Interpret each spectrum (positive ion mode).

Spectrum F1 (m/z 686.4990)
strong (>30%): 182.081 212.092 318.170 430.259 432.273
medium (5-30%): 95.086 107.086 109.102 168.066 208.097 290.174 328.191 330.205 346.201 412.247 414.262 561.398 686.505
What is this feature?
Tentative composition C41H68NO7+. (p = 0.53). RT 433 s.
Assigned peaks: m/z 95.086 C7H11+ | m/z 107.086 C8H11+ | m/z 109.102 C8H13+ | m/z 168.066 C8H10NO3+ | m/z 182.081 C9H12NO3+ | m/z 208.097 C11H14NO3+ | m/z 212.092 C10H14NO4+ | m/z 290.174 C17H24NO3+ | m/z 318.170 C18H24NO4+ | m/z 328.191 C20H26NO3+ | m/z 330.205 C20H28NO3+ | m/z 346.201 C20H28NO4+ | m/z 412.247 C25H34NO4+ | m/z 430.259 C25H36NO5+ | m/z 432.273 C25H38NO5+ | m/z 686.505 C41H68NO7+ (precursor)

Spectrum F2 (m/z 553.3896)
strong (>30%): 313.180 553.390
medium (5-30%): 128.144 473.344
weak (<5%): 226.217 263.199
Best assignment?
Tentatively vitamin e succinate, Cc1c(C)c2c(c(C)c1OC(=O)CCC(=O)O)CCC(C)(CCCC(C)CCCC(C)CCCC(C)C)O2 or a related isomer (C33H54O5, [M+Na]+). (p = 0.56). RT 435 s.
Assigned peaks: m/z 313.180 C20H25O3+ | m/z 553.390 C33H54NaO5+ (precursor)

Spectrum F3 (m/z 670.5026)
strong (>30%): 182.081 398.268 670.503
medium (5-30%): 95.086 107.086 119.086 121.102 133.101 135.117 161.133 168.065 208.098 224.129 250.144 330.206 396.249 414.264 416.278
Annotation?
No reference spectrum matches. Candidate ion formulas, none certain: C41H68NO6+, score 0.39. Fragments with one fitting formula: 161.133 C12H17+, 135.117 C10H15+, 133.101 C10H13+, 121.102 C9H13+, 119.086 C9H11+, 107.086 C8H11+, 95.086 C7H11+. RT 439 s.

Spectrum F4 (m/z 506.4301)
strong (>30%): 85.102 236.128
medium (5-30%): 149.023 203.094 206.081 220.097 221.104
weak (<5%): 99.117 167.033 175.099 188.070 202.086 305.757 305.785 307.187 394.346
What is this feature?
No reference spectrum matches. Candidate ion formulas, none certain: C30H56N3O3+, score 0.08. Fragments with one fitting formula: 85.102 C6H13+. RT 442 s.

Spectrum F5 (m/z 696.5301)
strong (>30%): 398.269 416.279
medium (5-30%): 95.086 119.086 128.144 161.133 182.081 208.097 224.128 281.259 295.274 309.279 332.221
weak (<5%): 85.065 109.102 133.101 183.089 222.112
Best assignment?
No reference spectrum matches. Formula: undetermined. Fragments with one fitting formula: 161.133 C12H17+, 128.144 C8H18N+, 119.086 C9H11+, 95.086 C7H11+. RT 444 s.

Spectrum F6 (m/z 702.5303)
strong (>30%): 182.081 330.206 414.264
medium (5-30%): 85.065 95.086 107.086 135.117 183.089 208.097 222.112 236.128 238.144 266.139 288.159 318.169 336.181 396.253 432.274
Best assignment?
C42H72NO7+; most likely C42H71NO7 as [M+H]+. No structure assigned. (p = 0.86). RT 446 s.
Assigned peaks: m/z 85.065 C5H9O+ | m/z 95.086 C7H11+ | m/z 107.086 C8H11+ | m/z 135.117 C10H15+ | m/z 182.081 C9H12NO3+ | m/z 208.097 C11H14NO3+ | m/z 222.112 C12H16NO3+ | m/z 236.128 C13H18NO3+ | m/z 238.144 C13H20NO3+ | m/z 266.139 C14H20NO4+ | m/z 288.159 C17H22NO3+ | m/z 318.169 C18H24NO4+ | m/z 330.206 C20H28NO3+ | m/z 336.181 C18H26NO5+ | m/z 396.253 C22H36O6+• | m/z 414.264 C25H36NO4+ | m/z 432.274 C25H38NO5+

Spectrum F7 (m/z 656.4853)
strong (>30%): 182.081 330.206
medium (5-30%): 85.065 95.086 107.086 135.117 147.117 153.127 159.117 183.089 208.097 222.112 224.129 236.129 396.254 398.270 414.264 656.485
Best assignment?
Tentative composition C40H66NO6+. Another ion of the same compound would help confirm this. (p = 0.55). RT 447 s.
Assigned peaks: m/z 85.065 C5H9O+ | m/z 95.086 C7H11+ | m/z 107.086 C8H11+ | m/z 135.117 C10H15+ | m/z 147.117 C11H15+ | m/z 153.127 C10H17O+ | m/z 159.117 C12H15+ | m/z 182.081 C9H12NO3+ | m/z 208.097 C11H14NO3+ | m/z 222.112 C12H16NO3+ | m/z 224.129 C12H18NO3+ | m/z 236.129 C13H18NO3+ | m/z 330.206 C20H28NO3+ | m/z 396.254 C25H34NO3+ | m/z 398.270 C25H36NO3+ | m/z 414.264 C25H36NO4+ | m/z 656.485 C40H66NO6+ (precursor)

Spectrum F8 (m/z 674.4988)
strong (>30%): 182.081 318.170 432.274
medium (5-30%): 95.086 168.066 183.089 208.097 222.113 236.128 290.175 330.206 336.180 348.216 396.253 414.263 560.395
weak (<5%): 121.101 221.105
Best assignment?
C40H68NO7+; most likely C40H67NO7 as [M+H]+. No structure assigned. (p = 0.78). RT 450 s.
Assigned peaks: m/z 95.086 C7H11+ | m/z 168.066 C8H10NO3+ | m/z 182.081 C9H12NO3+ | m/z 208.097 C11H14NO3+ | m/z 222.113 C12H16NO3+ | m/z 236.128 C13H18NO3+ | m/z 290.175 C17H24NO3+ | m/z 318.170 C18H24NO4+ | m/z 330.206 C20H28NO3+ | m/z 336.180 C18H26NO5+ | m/z 348.216 C20H30NO4+ | m/z 414.263 C25H36NO4+ | m/z 432.274 C25H38NO5+ | m/z 560.395 C33H54NO6+

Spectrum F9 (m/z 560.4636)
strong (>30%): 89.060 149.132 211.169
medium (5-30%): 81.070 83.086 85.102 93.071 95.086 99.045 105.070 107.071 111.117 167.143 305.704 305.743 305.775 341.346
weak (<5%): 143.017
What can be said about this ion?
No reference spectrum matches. Candidate ion formulas, none certain: C35H62NO4+, score 0.31. Fragments with one fitting formula: 149.132 C11H17+, 111.117 C8H15+, 107.071 C4H11O3+, 105.070 C8H9+, 95.086 C7H11+, 93.071 C7H9+, 89.060 C4H9O2+, 85.102 C6H13+, 83.086 C6H11+, 81.070 C6H9+. Often a marker: 89.060 (polyethylene glycol unit); isomers are possible. RT 456 s.

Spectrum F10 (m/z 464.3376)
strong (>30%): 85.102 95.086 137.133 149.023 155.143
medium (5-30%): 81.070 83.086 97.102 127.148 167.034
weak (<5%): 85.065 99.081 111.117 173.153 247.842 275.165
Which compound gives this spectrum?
Tentative composition C27H46NO5+. Another ion of the same compound would help confirm this. (p = 0.80). RT 458 s.
Assigned peaks: m/z 81.070 C6H9+ | m/z 83.086 C6H11+ | m/z 85.065 C5H9O+ | m/z 85.102 C6H13+ | m/z 95.086 C7H11+ | m/z 97.102 C7H13+ | m/z 99.081 C6H11O+ | m/z 127.148 C9H19+ | m/z 137.133 C10H17+ | m/z 149.023 C8H5O3+ | m/z 155.143 C10H19O+ | m/z 167.034 C8H7O4+

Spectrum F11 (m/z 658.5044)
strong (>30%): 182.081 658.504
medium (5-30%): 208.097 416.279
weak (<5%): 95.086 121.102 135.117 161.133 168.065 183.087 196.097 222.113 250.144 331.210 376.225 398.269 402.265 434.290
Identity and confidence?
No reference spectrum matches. Candidate ion formulas, none certain: C40H68NO6+, score 0.90. If C40H68NO6+: assigned ions: 434.290 C25H40NO5+, 416.279 C25H38NO4+, 402.265 C24H36NO4+, 398.269 C25H36NO3+, 331.210 C17H31O6+, 250.144 C14H20NO3+, 222.113 C12H16NO3+, 208.097 C11H14NO3+, 196.097 C10H14NO3+, 182.081 C9H12NO3+, 168.065 C8H10NO3+, 161.133 C12H17+, 135.117 C10H15+, 121.102 C9H13+, 95.086 C7H11+. RT 460 s.

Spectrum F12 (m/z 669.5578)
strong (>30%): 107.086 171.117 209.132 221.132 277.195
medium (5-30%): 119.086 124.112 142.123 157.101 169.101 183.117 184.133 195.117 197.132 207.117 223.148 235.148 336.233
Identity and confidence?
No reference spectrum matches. Candidate ion formulas, none certain: C42H73N2O4+, score 0.10. Fragments with one fitting formula: 171.117 C13H15+, 169.101 C13H13+, 157.101 C12H13+, 124.112 C8H14N+, 119.086 C9H11+, 107.086 C8H11+. RT 461 s.

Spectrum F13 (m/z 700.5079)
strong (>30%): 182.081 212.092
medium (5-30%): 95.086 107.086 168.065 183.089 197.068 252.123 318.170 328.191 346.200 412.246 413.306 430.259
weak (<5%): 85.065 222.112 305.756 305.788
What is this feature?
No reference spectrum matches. Candidate ion formulas, none certain: C42H71NO5P+, score 0.10. Fragments with one fitting formula: 107.086 C8H11+, 95.086 C7H11+. RT 463 s.

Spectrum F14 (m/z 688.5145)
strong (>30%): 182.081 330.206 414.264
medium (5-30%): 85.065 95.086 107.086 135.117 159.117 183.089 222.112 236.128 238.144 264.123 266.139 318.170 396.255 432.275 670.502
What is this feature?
C41H70NO7+; most likely C41H69NO7 as [M+H]+. No structure assigned. (p = 0.89). RT 465 s.
Assigned peaks: m/z 85.065 C5H9O+ | m/z 95.086 C7H11+ | m/z 107.086 C8H11+ | m/z 135.117 C10H15+ | m/z 159.117 C12H15+ | m/z 182.081 C9H12NO3+ | m/z 183.089 C9H13NO3+• | m/z 222.112 C12H16NO3+ | m/z 236.128 C13H18NO3+ | m/z 238.144 C13H20NO3+ | m/z 264.123 C14H18NO4+ | m/z 266.139 C14H20NO4+ | m/z 318.170 C18H24NO4+ | m/z 330.206 C20H28NO3+ | m/z 414.264 C25H36NO4+ | m/z 432.275 C25H38NO5+ | m/z 670.502 C41H68NO6+ loss of H2O

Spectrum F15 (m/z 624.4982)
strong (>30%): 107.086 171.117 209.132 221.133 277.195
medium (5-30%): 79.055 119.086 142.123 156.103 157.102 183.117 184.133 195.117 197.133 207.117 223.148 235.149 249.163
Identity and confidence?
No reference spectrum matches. Candidate ion formulas, none certain: C40H66NO4+, score 0.45. Fragments with one fitting formula: 171.117 C13H15+, 157.102 C12H13+, 156.103 C8H14NO2+, 119.086 C9H11+, 107.086 C8H11+, 79.055 C6H7+. RT 465 s.

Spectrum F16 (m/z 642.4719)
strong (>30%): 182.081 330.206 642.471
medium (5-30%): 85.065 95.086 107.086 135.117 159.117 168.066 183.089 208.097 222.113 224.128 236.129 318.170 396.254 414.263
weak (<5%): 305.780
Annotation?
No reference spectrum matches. Candidate ion formulas, none certain: C39H64NO6+, score 0.27. Fragments with one fitting formula: 159.117 C12H15+, 135.117 C10H15+, 107.086 C8H11+, 95.086 C7H11+. RT 468 s.

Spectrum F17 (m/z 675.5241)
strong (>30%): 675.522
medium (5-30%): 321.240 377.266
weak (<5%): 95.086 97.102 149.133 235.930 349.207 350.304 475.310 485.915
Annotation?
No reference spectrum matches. Formula: undetermined. Fragments with one fitting formula: 149.133 C11H17+, 97.102 C7H13+, 95.086 C7H11+. RT 472 s.

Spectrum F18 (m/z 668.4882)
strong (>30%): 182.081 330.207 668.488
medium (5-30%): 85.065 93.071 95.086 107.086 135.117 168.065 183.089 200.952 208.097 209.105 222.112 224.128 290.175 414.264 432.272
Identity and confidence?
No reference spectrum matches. Candidate ion formulas, none certain: C41H66NO6+, score 0.67; C36H66N3O8+, score 0.09. Top candidate: [M+H]+ of C41H65NO6. If C41H66NO6+: fragments: 432.272 C25H38NO5+, 414.264 C25H36NO4+, 330.207 C20H28NO3+, 290.175 C17H24NO3+, 224.128 C12H18NO3+, 222.112 C12H16NO3+, 208.097 C11H14NO3+, 182.081 C9H12NO3+, 168.065 C8H10NO3+, 135.117 C10H15+, 107.086 C8H11+, 95.086 C7H11+, 93.071 C7H9+, 85.065 C5H9O+. RT 479 s.

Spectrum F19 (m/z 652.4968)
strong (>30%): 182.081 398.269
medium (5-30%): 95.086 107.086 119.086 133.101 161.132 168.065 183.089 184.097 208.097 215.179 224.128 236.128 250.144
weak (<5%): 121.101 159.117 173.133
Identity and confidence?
C41H66NO5+; most likely C41H65NO5 as [M+H]+. No structure assigned. (p = 0.70). RT 508 s.
Assigned peaks: m/z 95.086 C7H11+ | m/z 107.086 C8H11+ | m/z 119.086 C9H11+ | m/z 121.101 C9H13+ | m/z 133.101 C10H13+ | m/z 159.117 C12H15+ | m/z 161.132 C12H17+ | m/z 168.065 C8H10NO3+ | m/z 173.133 C13H17+ | m/z 182.081 C9H12NO3+ | m/z 184.097 C9H14NO3+ | m/z 208.097 C11H14NO3+ | m/z 215.179 C16H23+ | m/z 224.128 C12H18NO3+ | m/z 236.128 C13H18NO3+ | m/z 250.144 C14H20NO3+ | m/z 398.269 C25H36NO3+

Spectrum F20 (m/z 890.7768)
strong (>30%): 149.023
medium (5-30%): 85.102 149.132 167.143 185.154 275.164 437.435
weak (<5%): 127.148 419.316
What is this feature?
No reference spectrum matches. Formula: undetermined. Fragments with one fitting formula: 149.132 C11H17+, 85.102 C6H13+. RT 520 s.

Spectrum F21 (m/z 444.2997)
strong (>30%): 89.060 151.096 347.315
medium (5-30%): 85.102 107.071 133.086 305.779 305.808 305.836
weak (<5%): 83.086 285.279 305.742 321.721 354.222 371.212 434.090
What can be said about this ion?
Tentatively 2-[2-(2-tetradecoxyethoxy)ethoxy]ethyl hydrogen sulfate, CCCCCCCCCCCCCCOCCOCCOCCOS(=O)(=O)O or a related isomer (C20H42O7S, [M+NH4]+). (p = 0.52). RT 530 s.
Ranked candidates for C20H42O7S [M+NH4]+: 2-[2-(2-tetradecoxyethoxy)ethoxy]ethyl hydrogen sulfate, CCCCCCCCCCCCCCOCCOCCOCCOS(=O)(=O)O (41%) | other (59%)
Assigned peaks: m/z 83.086 C6H11+ | m/z 85.102 C6H13+ | m/z 89.060 C4H9O2+ | m/z 107.071 C4H11O3+ | m/z 133.086 C6H13O3+ | m/z 151.096 C6H15O4+ | m/z 347.315 C20H43O4+ loss of H3NO3S

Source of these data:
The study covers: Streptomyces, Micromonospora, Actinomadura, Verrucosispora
MS platform: Q Exactive
Method: Q Exactive, C18, positive mode
Time: 7 days
Strain: PTE-035
Medium: medium A1
Extract: ethyl acetate
Material: bacterial culture crude extract
Project: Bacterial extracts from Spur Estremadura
